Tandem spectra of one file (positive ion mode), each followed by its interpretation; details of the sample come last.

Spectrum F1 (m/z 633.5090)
95.087 = 23 <C7H11+>
99.081 = 15 <C6H11O+>
109.101 = 12 <C8H13+>
127.111 = 28 <C8H15O+>
183.175 = 34 <C12H23O+>
211.207 = 23 <C14H27O+>
226.213 = 11
239.237 = 13 <C16H31O+>
257.214 = 11
339.294 = 10
355.287 = 42 <C21H39O4+>
356.288 = 23
377.265 = 19 <C21H38NaO4+>
383.319 = 91 <C23H43O4+>
384.320 = 42
385.303 = 10 <C24H42NaO2+>
405.301 = 36 <C23H42NaO4+>
406.305 = 17
411.350 = 90 <C25H47O4+>
412.356 = 44
413.339 = 12 <C26H46NaO2+>
433.333 = 38
434.337 = 14
439.384 = 11
461.366 = 11
467.415 = 83
468.409 = 22
469.416 = 14
489.393 = 30 <C29H54NaO4+>
490.392 = 13
495.441 = 121
496.450 = 30
517.429 = 19
518.422 = 13
523.470 = 10
633.510 = 999 <C37H70NaO6+ (precursor)>
-> Ion C37H70NaO6+, likely [M+Na]+ of C37H70O6; structure open. This scan alone may not settle the call. Confidence 0.87. tR 10.1 min.

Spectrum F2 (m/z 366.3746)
81.071 = 205 <C6H9+>
83.085 = 334 <C6H11+>
97.103 = 205
109.100 = 191 <C8H13+>
114.092 = 180 <C6H12NO+>
116.985 = 198
121.098 = 208
135.117 = 439 <C10H15+>
144.140 = 999 <C8H18NO+>
149.132 = 301 <C11H17+>
256.265 = 189 <C16H34NO+>
-> Ion C24H48NO+, likely [M+H]+ of C24H47NO; structure open. Confidence 0.86. tR 10.3 min.

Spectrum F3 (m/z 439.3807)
81.070 = 81 <C6H9+>
83.085 = 89 <C6H11+>
85.102 = 135 <C6H13+>
95.085 = 364 <C7H11+>
97.101 = 59 <C7H13+>
109.101 = 251 <C8H13+>
123.115 = 63 <C9H15+>
124.120 = 46
145.105 = 49
149.133 = 46 <C11H17+>
159.117 = 45 <C12H15+>
161.135 = 53
165.163 = 56 <C12H21+>
183.174 = 597 <C12H23O+>
184.175 = 100
439.380 = 999 <C27H51O4+ (precursor)>
-> Composition C27H51O4+; not identified further. Confidence 0.99. tR 10.3 min.

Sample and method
Source given for the study: food metagenome
Instrument: maXis
Extract: ethanol-water
Method: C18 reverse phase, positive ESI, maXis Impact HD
Material: food
Dataset: GFOP - Food - Plate1-26;28
Keywords: Food, Global FoodOmics, GFOP, Beverage
